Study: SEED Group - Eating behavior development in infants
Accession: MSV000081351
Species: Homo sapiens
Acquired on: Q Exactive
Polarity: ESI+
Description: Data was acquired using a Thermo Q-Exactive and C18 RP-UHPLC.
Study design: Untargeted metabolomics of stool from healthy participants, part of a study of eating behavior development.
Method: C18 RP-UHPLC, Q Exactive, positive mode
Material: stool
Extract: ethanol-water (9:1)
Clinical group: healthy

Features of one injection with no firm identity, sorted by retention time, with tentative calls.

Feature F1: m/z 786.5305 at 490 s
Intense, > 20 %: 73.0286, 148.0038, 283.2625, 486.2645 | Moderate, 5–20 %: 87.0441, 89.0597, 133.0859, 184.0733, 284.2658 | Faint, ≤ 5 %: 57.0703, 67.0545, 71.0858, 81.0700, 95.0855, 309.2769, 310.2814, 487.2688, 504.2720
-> Ion formula probably C44H77NNaO7S+. Another ion of the same compound would help confirm this.
Peaks: 486.2645 = C26H41NNaO4S+; 283.2625 = C18H35O2+; 184.0733 = C10H11NNaO+; 95.0855 = C7H11+; 87.0441 = C4H7O2+; 81.0700 = C6H9+; 73.0286 = C3H5O2+

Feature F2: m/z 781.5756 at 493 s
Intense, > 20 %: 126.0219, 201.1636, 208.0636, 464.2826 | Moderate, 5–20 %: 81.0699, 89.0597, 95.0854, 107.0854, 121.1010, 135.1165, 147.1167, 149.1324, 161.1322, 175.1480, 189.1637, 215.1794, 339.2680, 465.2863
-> Ion C44H81N2O7S+, likely [M+NH4]+ of C44H77NO7S; structure open.
Candidates for C44H77NO7S [M+NH4]+, with the chance of each: CCCCCCCCC=CCCCCCCCC(=O)OC1CCC2(C)C(CCC3C2CC(O)C2(C)C(C(C)CCC(=O)NCCS(=O)(=O)O)CCC32)C1 (0.45); CCCCCCCCC=CCCCCCCCC(=O)OC1CCC2(C)C(C1)CC(O)C1C2CCC2(C)C(C(C)CCC(=O)NCCS(=O)(=O)O)CCC12 (in silico) (0.06); other (0.49)
Peaks: 464.2826 = C26H42NO4S+; 339.2680 = C24H35O+; 215.1794 = C16H23+; 208.0636 = C7H14NO4S+; 201.1636 = C15H21+; 189.1637 = C14H21+; 175.1480 = C13H19+; 161.1322 = C12H17+; 149.1324 = C11H17+; 147.1167 = C11H15+; 135.1165 = C10H15+; 126.0219 = C2H8NO3S+; 121.1010 = C9H13+; 107.0854 = C8H11+; 95.0854 = C7H11+; 81.0699 = C6H9+

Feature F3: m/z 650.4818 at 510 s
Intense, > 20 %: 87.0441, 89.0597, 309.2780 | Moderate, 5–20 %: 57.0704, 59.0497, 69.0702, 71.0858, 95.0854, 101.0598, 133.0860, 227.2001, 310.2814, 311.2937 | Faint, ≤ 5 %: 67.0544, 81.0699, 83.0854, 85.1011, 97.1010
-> Ion formula probably C34H68NO10+. Another ion of the same compound would help confirm this.
Peaks: 311.2937 = C20H39O2+; 309.2780 = C20H37O2+; 227.2001 = C14H27O2+; 101.0598 = C5H9O2+; 97.1010 = C7H13+; 95.0854 = C7H11+; 87.0441 = C4H7O2+; 85.1011 = C6H13+; 83.0854 = C6H11+; 71.0858 = C5H11+; 69.0702 = C5H9+; 59.0497 = C3H7O+; 57.0704 = C4H9+
